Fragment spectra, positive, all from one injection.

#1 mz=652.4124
87.0440=168(C4H7O2+) 89.0596=1000(C4H9O2+ (*CCOCCO))
122.8856=45 131.0695=47(C6H11O3+)
133.0860=565 177.1125=129
580.0257=46
Annotation: Likely HO-PEG14-OH, OCCOCCOCCOCCOCCOCCOCCOCCOCCOCCOCCOCCOCCOCCO (C28H58O15, [M+NH4]+). Likely class: Organooxygen compounds. It comes off at 10.6 min.
Candidates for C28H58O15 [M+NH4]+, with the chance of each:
  HO-PEG14-OH, OCCOCCOCCOCCOCCOCCOCCOCCOCCOCCOCCOCCOCCOCCO 86%
  not listed 14%

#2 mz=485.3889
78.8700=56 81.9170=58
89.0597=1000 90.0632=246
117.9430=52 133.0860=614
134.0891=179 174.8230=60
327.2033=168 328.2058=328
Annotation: Low-mass fragments fit 89.0597 C4H9O2+. Often a marker: 89.0597 (polyethylene glycol unit); isomers are possible. No formula scored well. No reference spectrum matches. It comes off at 10.1 min.

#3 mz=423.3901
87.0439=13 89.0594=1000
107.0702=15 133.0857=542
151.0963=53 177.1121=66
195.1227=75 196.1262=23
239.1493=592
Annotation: Ion C23H52NO5+, likely [M+NH4]+ of C23H48O5; structure open. The selected precursor is its M+1 isotope peak. It comes off at 11.1 min.

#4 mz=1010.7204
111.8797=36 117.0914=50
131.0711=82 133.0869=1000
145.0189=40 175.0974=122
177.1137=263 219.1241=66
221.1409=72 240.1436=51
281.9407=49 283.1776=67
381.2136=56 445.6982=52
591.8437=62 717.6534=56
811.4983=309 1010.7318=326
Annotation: Low-mass fragments fit 131.0711 C6H11O3+, 117.0914 C6H13O2+. No formula scored well. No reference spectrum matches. It comes off at 10.9 min.

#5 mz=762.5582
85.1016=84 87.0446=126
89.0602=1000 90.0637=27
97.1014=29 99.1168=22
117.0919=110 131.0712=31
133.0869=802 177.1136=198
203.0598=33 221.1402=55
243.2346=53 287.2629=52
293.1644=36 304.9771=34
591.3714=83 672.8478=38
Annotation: Low-mass fragments fit 89.0602 C4H9O2+, 87.0446 C4H7O2+, 85.1016 C6H13+. Often a marker: 89.0602 (polyethylene glycol unit); isomers are possible. No formula scored well. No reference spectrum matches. It comes off at 10.5 min.

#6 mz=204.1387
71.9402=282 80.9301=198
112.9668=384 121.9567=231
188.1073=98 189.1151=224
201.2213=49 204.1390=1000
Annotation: Tentative composition C13H18NO+. It comes off at 10.0 min.

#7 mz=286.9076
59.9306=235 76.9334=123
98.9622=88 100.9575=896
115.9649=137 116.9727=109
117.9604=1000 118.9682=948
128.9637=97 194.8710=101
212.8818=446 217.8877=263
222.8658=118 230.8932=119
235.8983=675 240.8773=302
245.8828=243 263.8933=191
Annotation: Likely inorganic or metal-containing ion. It comes off at 10.2 min.

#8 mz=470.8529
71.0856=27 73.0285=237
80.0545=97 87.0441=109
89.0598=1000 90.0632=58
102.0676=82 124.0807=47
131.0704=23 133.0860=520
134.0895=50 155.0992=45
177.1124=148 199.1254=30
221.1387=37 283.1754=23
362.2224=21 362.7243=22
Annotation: Low-mass fragments fit 89.0598 C4H9O2+, 87.0441 C4H7O2+, 73.0285 C3H5O2+. Often a marker: 89.0598 (polyethylene glycol unit); isomers are possible. No formula scored well. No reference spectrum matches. It comes off at 10.9 min.

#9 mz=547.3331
87.0440=135(C4H7O2+) 89.0596=1000(C4H9O2+ (*CCOCCO))
95.0854=18 117.0910=18
131.0701=25 133.0860=536
174.1223=13 175.0971=19
177.1124=77 204.1393=15
217.2750=14 219.9774=17
221.1391=20 502.9771=17
Annotation: Likely dodecaethylene glycol, OCCOCCOCCOCCOCCOCCOCCOCCOCCOCCOCCOCCO (C24H50O13, [M+H]+). It comes off at 11.0 min.
Candidates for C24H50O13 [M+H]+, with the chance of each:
  dodecaethylene glycol, OCCOCCOCCOCCOCCOCCOCCOCCOCCOCCOCCOCCO 84%
  not listed 16%

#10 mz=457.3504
67.0155=25(C2H4NaO+) 71.0853=32(C5H11+)
87.0439=37(C4H7O2+) 89.0596=552
90.0628=25 94.9058=18
133.0861=269 144.0770=29
159.9311=17 177.1125=81
217.1049=22 261.1313=23(C10H22NaO6+)
275.1119=235 283.1756=29
290.3228=23 396.6853=17
457.3512=1000(C24H50NaO6+ (precursor))
Annotation: [M+Na]+ of C24H50O6; probably CCCCCCCCCCCCCCOCCOCCOCCOCCOCCO or a near isomer. This ion alone may not settle the call. It comes off at 11.2 min.

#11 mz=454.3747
71.0854=83(C5H11+) 73.0284=21
73.0649=35 85.1011=45(C6H13+)
87.0441=43(C4H7O2+) 89.0596=1000(C4H9O2+)
97.1015=22 115.9641=60
133.0861=490 151.0966=27
177.1128=93 195.1235=29
239.1499=131(C10H23O6+) 241.1545=19
265.0768=17 283.1766=174(C12H27O7+)
437.3484=26 448.9934=20
Annotation: Tentatively CCCCCCCCCCCOCCOCCOCCOCCOCCOCCO or a related isomer (C23H48O7, [M+NH4]+). Likely class: Organooxygen compounds. It comes off at 10.6 min.
Candidates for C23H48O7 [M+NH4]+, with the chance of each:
  CCCCCCCCCCCOCCOCCOCCOCCOCCOCCO 64%
  not listed 36%

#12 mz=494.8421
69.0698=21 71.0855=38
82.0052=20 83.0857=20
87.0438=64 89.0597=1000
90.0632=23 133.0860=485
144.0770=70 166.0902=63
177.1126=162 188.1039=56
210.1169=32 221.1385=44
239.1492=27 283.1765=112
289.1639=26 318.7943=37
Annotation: Low-mass fragments fit 89.0597 C4H9O2+, 87.0438 C4H7O2+. Often a marker: 89.0597 (polyethylene glycol unit); isomers are possible. No formula scored well. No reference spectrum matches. It comes off at 10.9 min.

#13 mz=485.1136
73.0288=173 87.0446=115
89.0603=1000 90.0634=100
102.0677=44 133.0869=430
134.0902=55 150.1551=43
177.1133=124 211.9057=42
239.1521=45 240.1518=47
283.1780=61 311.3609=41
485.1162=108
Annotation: Low-mass fragments fit 89.0603 C4H9O2+, 87.0446 C4H7O2+, 73.0288 C3H5O2+. Often a marker: 89.0603 (polyethylene glycol unit); isomers are possible. No formula scored well. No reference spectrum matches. It comes off at 10.8 min.

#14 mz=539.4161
73.0646=16 87.0440=46(C4H7O2+)
89.0596=1000(C4H9O2+) 131.0709=13
133.0861=625 177.1127=115
221.1387=13 283.1769=36
301.0603=13 327.2031=31
371.2292=96(C16H35O9+)
Annotation: [M+H]+ of C28H58O9; probably Octaethylene glycol monododecyl ether, CCCCCCCCCCCCOCCOCCOCCOCCOCCOCCOCCOCCO or a near isomer. Likely class: Organooxygen compounds. It comes off at 10.8 min.
Candidates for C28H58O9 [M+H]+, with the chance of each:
  Octaethylene glycol monododecyl ether, CCCCCCCCCCCCOCCOCCOCCOCCOCCOCCOCCOCCO 79%
  not listed 21%

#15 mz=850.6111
89.0596=1000(C4H9O2+) 133.0861=902
175.0965=62(C8H15O4+) 177.1125=256
195.8122=63 244.2952=83
283.1758=78(C12H27O7+) 327.0896=76
355.0708=80(C8H19O15+) 408.2920=71
428.8296=81 566.2391=80
679.4142=253(C30H63O16+) 691.0831=75
850.6133=238(C41H88NO16+ (precursor))
Annotation: Tentative composition C41H88NO16+. It comes off at 10.3 min.
Candidates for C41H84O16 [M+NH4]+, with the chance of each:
  CCCCCCCCCCCOCCOCCOCCOCCOCCOCCOCCOCCOCCOCCOCCOCCOCCOCCOCCO 48%
  not listed 52%

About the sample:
Acquired on: Orbitrap ID-X
Run type: standard
Method: Orbitrap ID-X LC-MS/MS
Study: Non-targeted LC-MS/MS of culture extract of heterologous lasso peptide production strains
